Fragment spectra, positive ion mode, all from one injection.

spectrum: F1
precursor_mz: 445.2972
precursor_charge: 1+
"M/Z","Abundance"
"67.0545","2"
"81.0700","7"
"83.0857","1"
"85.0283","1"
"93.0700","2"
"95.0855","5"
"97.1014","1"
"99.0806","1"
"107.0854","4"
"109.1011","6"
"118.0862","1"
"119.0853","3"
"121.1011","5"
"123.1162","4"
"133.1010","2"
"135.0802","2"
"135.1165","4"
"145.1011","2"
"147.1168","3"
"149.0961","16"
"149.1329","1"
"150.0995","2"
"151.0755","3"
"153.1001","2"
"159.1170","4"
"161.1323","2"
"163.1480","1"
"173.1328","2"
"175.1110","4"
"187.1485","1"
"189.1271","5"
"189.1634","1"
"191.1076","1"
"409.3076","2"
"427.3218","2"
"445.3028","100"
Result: Formula candidates: C24H45O5S+ 0.30. Small ions: 173.1328 C13H17+, 163.1480 C12H19+, 161.1323 C12H17+, 159.1170 C12H15+, 149.1329 C11H17+, 147.1168 C11H15+, 145.1011 C11H13+, 135.1165 C10H15+, 133.1010 C10H13+, 123.1162 C9H15+, 121.1011 C9H13+, 119.0853 C9H11+, 118.0862 C5H12NO2+, 109.1011 C8H13+, 107.0854 C8H11+, 97.1014 C7H13+, 95.0855 C7H11+, 93.0700 C7H9+, 85.0283 C4H5O2+, 83.0857 C6H11+, 81.0700 C6H9+, 67.0545 C5H7+. tR 293 s.

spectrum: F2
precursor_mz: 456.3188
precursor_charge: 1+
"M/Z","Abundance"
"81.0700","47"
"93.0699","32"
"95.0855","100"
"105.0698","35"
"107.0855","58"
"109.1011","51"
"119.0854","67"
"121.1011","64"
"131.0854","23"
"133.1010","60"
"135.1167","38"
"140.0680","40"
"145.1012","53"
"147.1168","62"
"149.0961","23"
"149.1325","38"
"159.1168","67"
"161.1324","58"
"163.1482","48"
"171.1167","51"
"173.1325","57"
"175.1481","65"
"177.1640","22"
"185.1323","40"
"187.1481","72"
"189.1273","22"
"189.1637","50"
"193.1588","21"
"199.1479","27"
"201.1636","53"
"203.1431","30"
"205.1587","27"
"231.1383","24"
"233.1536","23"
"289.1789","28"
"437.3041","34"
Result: Tentative composition C29H43O4+. What was isolated is the M+1 isotope of that ion. tR 281 s.

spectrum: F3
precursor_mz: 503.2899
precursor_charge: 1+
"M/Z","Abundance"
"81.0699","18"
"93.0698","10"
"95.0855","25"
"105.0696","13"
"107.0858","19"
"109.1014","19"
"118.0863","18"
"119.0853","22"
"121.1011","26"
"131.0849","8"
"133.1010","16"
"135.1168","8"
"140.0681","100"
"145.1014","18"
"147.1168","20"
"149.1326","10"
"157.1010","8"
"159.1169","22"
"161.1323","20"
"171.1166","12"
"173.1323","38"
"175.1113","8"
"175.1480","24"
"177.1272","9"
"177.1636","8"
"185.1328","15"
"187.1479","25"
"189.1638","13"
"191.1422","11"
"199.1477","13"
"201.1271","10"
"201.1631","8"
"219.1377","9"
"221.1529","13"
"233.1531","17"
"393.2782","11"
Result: Small ions: 173.1323 C13H17+, 171.1166 C13H15+, 161.1323 C12H17+, 159.1169 C12H15+, 157.1010 C12H13+, 149.1326 C11H17+, 147.1168 C11H15+, 145.1014 C11H13+, 135.1168 C10H15+, 133.1010 C10H13+, 131.0849 C10H11+, 121.1011 C9H13+, 119.0853 C9H11+, 118.0863 C5H12NO2+, 109.1014 C8H13+, 107.0858 C8H11+, 105.0696 C8H9+, 95.0855 C7H11+, 93.0698 C7H9+, 81.0699 C6H9+. tR 254 s.

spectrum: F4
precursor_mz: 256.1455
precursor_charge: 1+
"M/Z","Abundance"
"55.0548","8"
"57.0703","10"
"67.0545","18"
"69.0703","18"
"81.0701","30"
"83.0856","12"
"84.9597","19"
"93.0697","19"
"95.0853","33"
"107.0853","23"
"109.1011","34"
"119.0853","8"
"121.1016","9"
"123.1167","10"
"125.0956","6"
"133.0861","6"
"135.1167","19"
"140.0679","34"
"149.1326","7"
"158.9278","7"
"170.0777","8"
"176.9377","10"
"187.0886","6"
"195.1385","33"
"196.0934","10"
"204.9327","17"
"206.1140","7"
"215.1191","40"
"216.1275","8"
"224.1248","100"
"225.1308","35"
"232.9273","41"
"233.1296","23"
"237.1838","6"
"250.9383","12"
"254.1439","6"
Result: Small ions: 149.1326 C11H17+, 135.1167 C10H15+, 123.1167 C9H15+, 121.1016 C9H13+, 119.0853 C9H11+, 109.1011 C8H13+, 107.0853 C8H11+, 95.0853 C7H11+, 93.0697 C7H9+, 83.0856 C6H11+, 81.0701 C6H9+, 69.0703 C5H9+, 67.0545 C5H7+, 57.0703 C4H9+, 55.0548 C4H7+. tR 271 s.

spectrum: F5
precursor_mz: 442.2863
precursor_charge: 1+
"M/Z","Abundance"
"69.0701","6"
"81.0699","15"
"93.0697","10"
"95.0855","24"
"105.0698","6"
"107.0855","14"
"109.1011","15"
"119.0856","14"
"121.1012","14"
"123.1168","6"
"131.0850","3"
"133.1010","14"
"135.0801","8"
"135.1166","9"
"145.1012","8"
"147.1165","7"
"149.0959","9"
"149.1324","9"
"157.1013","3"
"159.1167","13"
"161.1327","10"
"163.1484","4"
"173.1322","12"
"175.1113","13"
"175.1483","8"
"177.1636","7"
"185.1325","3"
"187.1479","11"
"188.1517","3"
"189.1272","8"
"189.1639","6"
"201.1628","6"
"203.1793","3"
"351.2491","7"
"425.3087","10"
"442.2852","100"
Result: Small ions: 173.1322 C13H17+, 163.1484 C12H19+, 161.1327 C12H17+, 159.1167 C12H15+, 157.1013 C12H13+, 149.1324 C11H17+, 147.1165 C11H15+, 145.1012 C11H13+, 135.1166 C10H15+, 133.1010 C10H13+, 131.0850 C10H11+, 123.1168 C9H15+, 121.1012 C9H13+, 119.0856 C9H11+, 109.1011 C8H13+, 107.0855 C8H11+, 105.0698 C8H9+, 95.0855 C7H11+, 93.0697 C7H9+, 81.0699 C6H9+, 69.0701 C5H9+. tR 261 s.

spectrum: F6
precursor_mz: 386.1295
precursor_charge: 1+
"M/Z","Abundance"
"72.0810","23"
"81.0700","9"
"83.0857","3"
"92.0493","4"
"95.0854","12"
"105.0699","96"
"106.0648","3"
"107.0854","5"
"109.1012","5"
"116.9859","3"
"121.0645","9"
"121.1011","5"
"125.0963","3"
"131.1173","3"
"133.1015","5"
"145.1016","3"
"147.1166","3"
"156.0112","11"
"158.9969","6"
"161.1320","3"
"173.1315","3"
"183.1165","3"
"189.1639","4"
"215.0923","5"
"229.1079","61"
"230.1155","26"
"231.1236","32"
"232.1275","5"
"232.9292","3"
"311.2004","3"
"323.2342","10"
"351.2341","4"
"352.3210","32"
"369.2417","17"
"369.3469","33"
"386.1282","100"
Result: Tentative composition C18H20N5O3S+. tR 270 s.
Peak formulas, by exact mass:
- 386.1282 C18H20N5O3S+ (precursor)
- 231.1236 C12H15N4O+
- 230.1155 C12H14N4O+•
- 229.1079 C12H13N4O+
- 215.0923 C11H11N4O+
- 156.0112 C6H6NO2S+
- 133.1015 C10H13+
- 121.1011 C9H13+
- 121.0645 C8H9O+
- 109.1012 C8H13+
- 107.0854 C8H11+
- 105.0699 C8H9+
- 95.0854 C7H11+
- 92.0493 C6H6N+
- 81.0700 C6H9+
- 72.0810 C4H10N+

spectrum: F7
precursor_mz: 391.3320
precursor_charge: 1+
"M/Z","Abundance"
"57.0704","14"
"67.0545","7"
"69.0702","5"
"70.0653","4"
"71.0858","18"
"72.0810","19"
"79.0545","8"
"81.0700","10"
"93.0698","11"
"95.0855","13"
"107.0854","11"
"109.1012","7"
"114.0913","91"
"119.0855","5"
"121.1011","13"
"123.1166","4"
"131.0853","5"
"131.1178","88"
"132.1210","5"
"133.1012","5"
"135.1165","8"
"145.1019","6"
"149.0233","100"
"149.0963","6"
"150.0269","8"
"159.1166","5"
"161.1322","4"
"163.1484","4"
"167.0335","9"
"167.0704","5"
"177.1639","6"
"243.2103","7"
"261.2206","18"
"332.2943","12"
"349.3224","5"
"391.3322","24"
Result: C24H43N2O2+; most likely C24H42N2O2 as [M+H]+. No structure assigned. tR 303 s.
Peak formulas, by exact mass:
- 391.3322 C24H43N2O2+ (precursor)
- 349.3224 C22H41N2O+ (C2H2O lost)
- 332.2943 C22H38NO+ (C2H5NO lost)
- 261.2206 C18H29O+
- 243.2103 C18H27+
- 177.1639 C13H21+
- 161.1322 C12H17+
- 159.1166 C12H15+
- 149.0963 C10H13O+
- 145.1019 C11H13+
- 135.1165 C10H15+
- 133.1012 C10H13+
- 131.1178 C6H15N2O+
- 131.0853 C10H11+
- 123.1166 C9H15+
- 121.1011 C9H13+
- 119.0855 C9H11+
- 114.0913 C6H12NO+
- 109.1012 C8H13+
- 107.0854 C8H11+
- 95.0855 C7H11+
- 93.0698 C7H9+
- 81.0700 C6H9+
- 79.0545 C6H7+
- 72.0810 C4H10N+
- 71.0858 C5H11+
- 70.0653 C4H8N+
- 69.0702 C5H9+
- 67.0545 C5H7+
- 57.0704 C4H9+

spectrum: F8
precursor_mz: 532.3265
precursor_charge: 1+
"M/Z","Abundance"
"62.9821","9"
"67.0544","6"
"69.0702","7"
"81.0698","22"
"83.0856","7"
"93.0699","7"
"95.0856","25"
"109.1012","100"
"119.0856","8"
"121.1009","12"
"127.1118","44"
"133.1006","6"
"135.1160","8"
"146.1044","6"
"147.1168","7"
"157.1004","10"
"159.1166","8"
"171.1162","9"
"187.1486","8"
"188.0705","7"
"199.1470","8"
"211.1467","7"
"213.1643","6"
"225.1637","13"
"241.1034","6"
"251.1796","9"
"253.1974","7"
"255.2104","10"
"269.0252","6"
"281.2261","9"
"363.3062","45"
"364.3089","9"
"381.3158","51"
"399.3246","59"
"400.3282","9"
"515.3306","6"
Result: Tentative composition C27H50NO7S+. tR 264 s.
Peak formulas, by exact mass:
- 363.3062 C24H43S+
- 281.2261 C21H29+
- 255.2104 C19H27+
- 253.1974 C16H29S+
- 251.1796 C19H23+
- 241.1034 C16H17S+
- 225.1637 C17H21+
- 213.1643 C16H21+
- 199.1470 C15H19+
- 188.0705 C11H10NO2+
- 187.1486 C14H19+
- 171.1162 C13H15+
- 159.1166 C12H15+
- 157.1004 C12H13+
- 147.1168 C11H15+
- 135.1160 C10H15+
- 133.1006 C10H13+
- 127.1118 C8H15O+
- 121.1009 C9H13+
- 119.0856 C9H11+
- 109.1012 C8H13+
- 95.0856 C7H11+
- 93.0699 C7H9+
- 83.0856 C6H11+
- 81.0698 C6H9+
- 69.0702 C5H9+
- 67.0544 C5H7+

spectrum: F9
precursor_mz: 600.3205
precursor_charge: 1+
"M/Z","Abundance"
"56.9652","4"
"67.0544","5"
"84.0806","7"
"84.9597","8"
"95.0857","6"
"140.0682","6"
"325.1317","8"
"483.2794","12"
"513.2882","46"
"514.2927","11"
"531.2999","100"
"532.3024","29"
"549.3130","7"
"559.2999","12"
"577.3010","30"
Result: Small ions: 95.0857 C7H11+, 84.0806 C5H10N+, 67.0544 C5H7+. tR 262 s.

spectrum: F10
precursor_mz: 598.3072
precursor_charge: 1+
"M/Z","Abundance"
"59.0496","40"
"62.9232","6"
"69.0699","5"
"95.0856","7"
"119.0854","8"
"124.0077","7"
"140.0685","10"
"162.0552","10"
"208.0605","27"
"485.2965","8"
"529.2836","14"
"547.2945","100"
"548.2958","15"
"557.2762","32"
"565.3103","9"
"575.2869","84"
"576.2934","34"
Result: Small ions: 119.0854 C9H11+, 95.0856 C7H11+, 69.0699 C5H9+, 59.0496 C3H7O+. tR 275 s.

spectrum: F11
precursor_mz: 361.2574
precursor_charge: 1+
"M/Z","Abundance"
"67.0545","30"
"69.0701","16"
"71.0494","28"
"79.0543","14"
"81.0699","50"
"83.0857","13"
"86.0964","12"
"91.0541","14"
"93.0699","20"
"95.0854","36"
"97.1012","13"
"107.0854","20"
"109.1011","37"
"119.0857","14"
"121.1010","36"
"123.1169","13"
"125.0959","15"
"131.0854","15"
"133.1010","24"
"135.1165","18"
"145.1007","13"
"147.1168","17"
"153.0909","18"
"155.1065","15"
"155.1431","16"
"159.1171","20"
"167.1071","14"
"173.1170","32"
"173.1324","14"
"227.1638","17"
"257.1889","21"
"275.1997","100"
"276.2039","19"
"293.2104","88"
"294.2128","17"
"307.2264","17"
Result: Losses from the precursor: 3 H2O to 307.2264. Small ions: 173.1324 C13H17+, 159.1171 C12H15+, 147.1168 C11H15+, 145.1007 C11H13+, 135.1165 C10H15+, 133.1010 C10H13+, 131.0854 C10H11+, 123.1169 C9H15+, 121.1010 C9H13+, 119.0857 C9H11+, 109.1011 C8H13+, 107.0854 C8H11+, 97.1012 C7H13+, 95.0854 C7H11+, 93.0699 C7H9+, 91.0541 C7H7+, 86.0964 C5H12N+, 83.0857 C6H11+, 81.0699 C6H9+, 79.0543 C6H7+, 71.0494 C4H7O+, 69.0701 C5H9+, 67.0545 C5H7+. tR 259 s.

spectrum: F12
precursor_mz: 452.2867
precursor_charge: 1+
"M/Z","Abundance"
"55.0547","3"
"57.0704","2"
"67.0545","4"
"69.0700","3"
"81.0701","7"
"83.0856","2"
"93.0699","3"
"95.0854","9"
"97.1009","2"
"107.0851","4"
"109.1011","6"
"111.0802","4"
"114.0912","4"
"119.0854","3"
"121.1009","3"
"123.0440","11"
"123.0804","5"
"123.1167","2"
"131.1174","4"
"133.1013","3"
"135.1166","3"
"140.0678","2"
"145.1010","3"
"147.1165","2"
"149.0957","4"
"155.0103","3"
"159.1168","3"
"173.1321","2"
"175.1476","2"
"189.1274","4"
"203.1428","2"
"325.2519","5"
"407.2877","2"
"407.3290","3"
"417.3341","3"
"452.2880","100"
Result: Small ions: 173.1321 C13H17+, 159.1168 C12H15+, 147.1165 C11H15+, 145.1010 C11H13+, 135.1166 C10H15+, 133.1013 C10H13+, 123.1167 C9H15+, 121.1009 C9H13+, 119.0854 C9H11+, 109.1011 C8H13+, 107.0851 C8H11+, 97.1009 C7H13+, 95.0854 C7H11+, 93.0699 C7H9+, 83.0856 C6H11+, 81.0701 C6H9+, 69.0700 C5H9+, 67.0545 C5H7+, 57.0704 C4H9+, 55.0547 C4H7+. tR 305 s.

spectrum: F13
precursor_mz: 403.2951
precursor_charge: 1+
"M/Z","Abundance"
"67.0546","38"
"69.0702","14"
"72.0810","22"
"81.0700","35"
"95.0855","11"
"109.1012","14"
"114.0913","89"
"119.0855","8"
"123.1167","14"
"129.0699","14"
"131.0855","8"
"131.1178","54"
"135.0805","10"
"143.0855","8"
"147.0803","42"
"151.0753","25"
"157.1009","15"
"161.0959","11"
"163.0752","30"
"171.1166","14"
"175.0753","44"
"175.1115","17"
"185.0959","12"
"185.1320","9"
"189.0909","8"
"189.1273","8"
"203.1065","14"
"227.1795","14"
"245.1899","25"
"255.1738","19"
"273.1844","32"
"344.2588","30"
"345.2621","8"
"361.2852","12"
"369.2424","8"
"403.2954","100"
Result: Tentative composition C24H39N2O3+. tR 285 s.
Peak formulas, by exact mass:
- 403.2954 C24H39N2O3+ (precursor)
- 361.2852 C22H37N2O2+ (C2H2O lost)
- 344.2588 C22H34NO2+ (C2H5NO lost)
- 273.1844 C18H25O2+
- 255.1738 C18H23O+
- 245.1899 C17H25O+
- 227.1795 C17H23+
- 203.1065 C13H15O2+
- 189.1273 C13H17O+
- 189.0909 C12H13O2+
- 185.1320 C14H17+
- 185.0959 C13H13O+
- 175.1115 C12H15O+
- 175.0753 C11H11O2+
- 171.1166 C13H15+
- 163.0752 C10H11O2+
- 161.0959 C11H13O+
- 157.1009 C12H13+
- 151.0753 C9H11O2+
- 147.0803 C10H11O+
- 143.0855 C11H11+
- 135.0805 C9H11O+
- 131.1178 C6H15N2O+
- 131.0855 C10H11+
- 129.0699 C10H9+
- 123.1167 C9H15+
- 119.0855 C9H11+
- 114.0913 C6H12NO+
- 109.1012 C8H13+
- 95.0855 C7H11+
- 81.0700 C6H9+
- 72.0810 C4H10N+
- 69.0702 C5H9+
- 67.0546 C5H7+

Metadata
Organism or sample type: Mus musculus
Instrument: Q Exactive
Method: C18 UHPLC, Q Exactive, positive mode
Strain: C57BL/6N
Material: feces
Title: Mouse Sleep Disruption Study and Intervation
Tags: Sleep Disruption
